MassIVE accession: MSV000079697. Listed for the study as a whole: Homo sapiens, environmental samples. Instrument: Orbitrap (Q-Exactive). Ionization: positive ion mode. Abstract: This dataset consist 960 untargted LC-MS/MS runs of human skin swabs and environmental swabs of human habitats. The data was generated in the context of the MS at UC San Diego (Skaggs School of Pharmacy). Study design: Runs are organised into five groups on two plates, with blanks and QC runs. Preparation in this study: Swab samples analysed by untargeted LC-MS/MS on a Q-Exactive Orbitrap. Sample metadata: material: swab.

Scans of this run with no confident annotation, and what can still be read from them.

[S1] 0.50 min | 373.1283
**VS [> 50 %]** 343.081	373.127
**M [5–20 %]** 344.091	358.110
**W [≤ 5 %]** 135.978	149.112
Likely formula C20H20O7 ([M+H]+, ion C20H21O7+).
Peak assignments: m/z 343.081 C18H15O7+; m/z 373.127 precursor
Candidates for C20H20O7 [M+H]+, with the chance of each: Tangeritin, COc1ccc(-c2cc(=O)c3c(OC)c(OC)c(OC)c(OC)c3o2)cc1 0.36; 3,4',5,6,7-Pentamethoxyflavone, COc1ccc(-c2oc3cc(OC)c(OC)c(OC)c3c(=O)c2OC)cc1 0.10; 3,4',5,6,8-Pentamethoxyflavone, COc1ccc(-c2oc3c(OC)cc(OC)c(OC)c3c(=O)c2OC)cc1 0.03; something else 0.51

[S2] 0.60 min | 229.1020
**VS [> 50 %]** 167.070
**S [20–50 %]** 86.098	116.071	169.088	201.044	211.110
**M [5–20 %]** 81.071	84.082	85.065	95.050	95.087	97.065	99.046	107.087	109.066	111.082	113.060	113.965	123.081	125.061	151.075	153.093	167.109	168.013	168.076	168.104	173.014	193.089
Low-mass fragments fit 116.071 C5H10NO2+, 113.060 C6H9O2+, 97.065 C6H9O+, 95.050 C6H7O+, 85.065 C5H9O+, 81.071 C6H9+.

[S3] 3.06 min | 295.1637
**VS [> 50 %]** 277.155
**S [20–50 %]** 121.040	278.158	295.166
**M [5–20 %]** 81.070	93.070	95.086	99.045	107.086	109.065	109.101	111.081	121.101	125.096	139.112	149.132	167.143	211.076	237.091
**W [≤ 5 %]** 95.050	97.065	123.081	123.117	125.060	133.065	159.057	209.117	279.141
Reads as metal adduct ion.

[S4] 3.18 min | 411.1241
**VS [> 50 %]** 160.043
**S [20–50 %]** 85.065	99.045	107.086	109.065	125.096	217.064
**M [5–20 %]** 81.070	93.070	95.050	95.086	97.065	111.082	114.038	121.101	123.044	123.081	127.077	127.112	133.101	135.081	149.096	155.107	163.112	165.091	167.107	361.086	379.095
Low-mass fragments fit 155.107 C9H15O2+, 149.096 C10H13O+, 135.081 C9H11O+, 133.101 C10H13+, 127.112 C8H15O+, 121.101 C9H13+, 109.065 C7H9O+, 107.086 C8H11+, 99.045 C5H7O2+, 97.065 C6H9O+, 95.086 C7H11+, 95.050 C6H7O+, 93.070 C7H9+, 85.065 C5H9O+, 81.070 C6H9+.

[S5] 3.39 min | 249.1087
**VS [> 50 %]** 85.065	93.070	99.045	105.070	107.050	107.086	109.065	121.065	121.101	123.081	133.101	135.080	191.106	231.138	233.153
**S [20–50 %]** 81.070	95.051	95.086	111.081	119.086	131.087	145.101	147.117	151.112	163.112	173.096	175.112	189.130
Low-mass fragments fit 163.112 C11H15O+, 147.117 C11H15+, 135.080 C9H11O+, 133.101 C10H13+, 121.101 C9H13+, 121.065 C8H9O+, 119.086 C9H11+, 111.081 C7H11O+, 109.065 C7H9O+, 107.086 C8H11+, 107.050 C7H7O+, 105.070 C8H9+, 99.045 C5H7O2+, 95.086 C7H11+, 93.070 C7H9+, 85.065 C5H9O+, 81.070 C6H9+. Candidate ion formulas, none certain: C9H17N2O6+ 0.09.

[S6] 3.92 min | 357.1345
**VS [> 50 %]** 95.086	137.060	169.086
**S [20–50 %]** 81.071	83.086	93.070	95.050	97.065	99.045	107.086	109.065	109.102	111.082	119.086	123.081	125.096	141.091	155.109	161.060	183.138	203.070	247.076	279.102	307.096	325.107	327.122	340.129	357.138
Likely formula C20H20O6 ([M+H]+, ion C20H21O6+).
Peak assignments: m/z 83.086 C6H11+; m/z 93.070 C7H9+; m/z 95.050 C6H7O+; m/z 95.086 C7H11+; m/z 97.065 C6H9O+; m/z 99.045 C5H7O2+; m/z 107.086 C8H11+; m/z 109.065 C7H9O+; m/z 109.102 C8H13+; m/z 119.086 C9H11+; m/z 137.060 C8H9O2+; m/z 141.091 C8H13O2+; m/z 161.060 C10H9O2+; m/z 169.086 C9H13O3+; m/z 247.076 C17H11O2+; m/z 279.102 C18H15O3+; m/z 307.096 C19H15O4+; m/z 325.107 C19H17O5+
Candidates for C20H20O6 [M+H]+, with the chance of each: Pluviatilol, COc1cc(C2OCC3C(c4ccc5c(c4)OCO5)OCC23)ccc1O 0.21; Conidendrin, COc1cc(C2c3cc(O)c(OC)cc3CC3C(=O)OCC32)ccc1O 0.18; Balanophonin, COc1cc(C2Oc3c(OC)cc(C=CC=O)cc3C2CO)ccc1O 0.09; Pluviatolide, COc1cc(CC2C(=O)OCC2Cc2ccc3c(c2)OCO3)ccc1O 0.05; Cubebin, OC1OCC(Cc2ccc3c(c2)OCO3)C1Cc1ccc2c(c1)OCO2 0.04; something else 0.43

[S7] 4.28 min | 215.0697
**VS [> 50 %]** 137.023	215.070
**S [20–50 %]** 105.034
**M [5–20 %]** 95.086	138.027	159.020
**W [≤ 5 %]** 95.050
Likely 2,4-Dihydroxybenzophenone, O=C(c1ccccc1)c1ccc(O)cc1O (C13H10O3, [M+H]+). Class: Benzene and substituted derivatives.
Peak assignments: m/z 95.050 C6H7O+; m/z 105.034 C7H5O+ benzoyl; m/z 137.023 C7H5O3+ (*C(=O)c1ccc(O)cc1O); m/z 215.070 precursor
Candidates for C13H10O3 [M+H]+, with the chance of each: 2,4-Dihydroxybenzophenone, O=C(c1ccccc1)c1ccc(O)cc1O 0.72; something else 0.28

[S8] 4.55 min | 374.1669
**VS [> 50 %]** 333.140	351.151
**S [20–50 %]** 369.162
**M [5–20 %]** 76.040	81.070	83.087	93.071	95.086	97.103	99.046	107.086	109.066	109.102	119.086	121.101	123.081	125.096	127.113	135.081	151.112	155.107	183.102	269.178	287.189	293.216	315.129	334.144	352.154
Low-mass fragments fit 155.107 C9H15O2+, 151.112 C10H15O+, 135.081 C9H11O+, 121.101 C9H13+, 119.086 C9H11+, 109.102 C8H13+, 107.086 C8H11+, 95.086 C7H11+, 81.070 C6H9+, 76.040 C2H6NO2+.

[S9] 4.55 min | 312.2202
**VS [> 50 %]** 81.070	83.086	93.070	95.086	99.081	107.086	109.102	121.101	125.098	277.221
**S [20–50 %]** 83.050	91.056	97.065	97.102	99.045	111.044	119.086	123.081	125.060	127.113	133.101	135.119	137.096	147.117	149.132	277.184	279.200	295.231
Mass differences fit H2O + NH3 to 277.184. Low-mass fragments fit 149.132 C11H17+, 147.117 C11H15+, 133.101 C10H13+, 121.101 C9H13+, 119.086 C9H11+, 111.044 C6H7O2+, 109.102 C8H13+, 107.086 C8H11+, 99.081 C6H11O+, 99.045 C5H7O2+, 97.102 C7H13+, 97.065 C6H9O+, 95.086 C7H11+, 93.070 C7H9+, 83.086 C6H11+, 83.050 C5H7O+, 81.070 C6H9+.

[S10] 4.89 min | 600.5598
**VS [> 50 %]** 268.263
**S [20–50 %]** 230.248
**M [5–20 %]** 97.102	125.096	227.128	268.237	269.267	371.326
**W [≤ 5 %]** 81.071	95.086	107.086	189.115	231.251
Low-mass fragments fit 97.102 C7H13+.

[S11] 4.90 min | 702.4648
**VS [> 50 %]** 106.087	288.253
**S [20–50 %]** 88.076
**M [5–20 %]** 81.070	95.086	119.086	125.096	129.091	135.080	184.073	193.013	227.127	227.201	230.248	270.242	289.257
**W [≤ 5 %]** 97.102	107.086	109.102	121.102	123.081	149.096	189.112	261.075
Low-mass fragments fit 135.080 C9H11O+, 129.091 C7H13O2+, 119.086 C9H11+, 106.087 C4H12NO2+, 95.086 C7H11+, 88.076 C4H10NO+, 81.070 C6H9+. Candidate ion formulas, none certain: C33H68NO14+ 0.22.

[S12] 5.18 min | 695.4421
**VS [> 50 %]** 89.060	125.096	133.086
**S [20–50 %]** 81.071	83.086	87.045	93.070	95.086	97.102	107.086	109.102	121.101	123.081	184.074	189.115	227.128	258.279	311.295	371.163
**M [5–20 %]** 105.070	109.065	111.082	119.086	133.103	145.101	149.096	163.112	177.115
Low-mass fragments fit 149.096 C10H13O+, 145.101 C11H13+, 133.086 C6H13O3+, 121.101 C9H13+, 119.086 C9H11+, 109.102 C8H13+, 109.065 C7H9O+, 107.086 C8H11+, 105.070 C8H9+, 97.102 C7H13+, 95.086 C7H11+, 93.070 C7H9+, 89.060 C4H9O2+, 87.045 C4H7O2+, 83.086 C6H11+. Commonly read as 133.086 (polyethylene glycol unit), 89.060 (polyethylene glycol unit), though other structures fit.

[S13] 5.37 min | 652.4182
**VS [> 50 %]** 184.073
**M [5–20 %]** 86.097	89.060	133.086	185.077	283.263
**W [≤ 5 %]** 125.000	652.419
Best ion formula, uncertain: C32H63NO10P+. Class: Glycerophospholipids.
Peak assignments: m/z 86.097 C5H12N+; m/z 89.060 C4H9O2+; m/z 125.000 C2H6O4P+; m/z 133.086 C6H13O3+; m/z 184.073 C5H15NO4P+; m/z 283.263 C18H35O2+; m/z 652.419 precursor

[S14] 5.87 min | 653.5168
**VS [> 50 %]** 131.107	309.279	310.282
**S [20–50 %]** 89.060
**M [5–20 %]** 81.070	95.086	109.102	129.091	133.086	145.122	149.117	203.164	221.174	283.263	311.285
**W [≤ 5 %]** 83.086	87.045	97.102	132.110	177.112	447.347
Low-mass fragments fit 149.117 C7H17O3+, 133.086 C6H13O3+, 131.107 C7H15O2+, 129.091 C7H13O2+, 109.102 C8H13+, 95.086 C7H11+, 89.060 C4H9O2+, 81.070 C6H9+. Commonly read as 89.060 (polyethylene glycol unit), though other structures fit.

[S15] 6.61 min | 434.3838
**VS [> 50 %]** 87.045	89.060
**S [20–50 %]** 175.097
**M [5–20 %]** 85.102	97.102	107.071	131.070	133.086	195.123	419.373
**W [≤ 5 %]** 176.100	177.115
Likely formula C24H48O5 ([M+NH4]+, ion C24H52NO5+).
Peak assignments: m/z 85.102 C6H13+; m/z 87.045 C4H7O2+; m/z 97.102 C7H13+; m/z 107.071 C4H11O3+; m/z 131.070 C6H11O3+; m/z 175.097 C8H15O4+; m/z 195.123 C8H19O5+
Candidates for C24H48O5 [M+NH4]+, with the chance of each: 2-[2-(2-hexadecoxyethoxy)ethoxy]ethyl acetate, CCCCCCCCCCCCCCCCOCCOCCOCCOC(C)=O 0.41; something else 0.59

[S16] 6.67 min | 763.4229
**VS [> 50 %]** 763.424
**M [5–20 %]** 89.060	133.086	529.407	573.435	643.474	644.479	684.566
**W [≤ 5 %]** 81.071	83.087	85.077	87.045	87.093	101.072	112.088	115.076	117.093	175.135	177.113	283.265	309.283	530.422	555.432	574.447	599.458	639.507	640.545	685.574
Low-mass fragments fit 133.086 C6H13O3+, 89.060 C4H9O2+. Commonly read as 133.086 (polyethylene glycol unit), 89.060 (polyethylene glycol unit), though other structures fit.
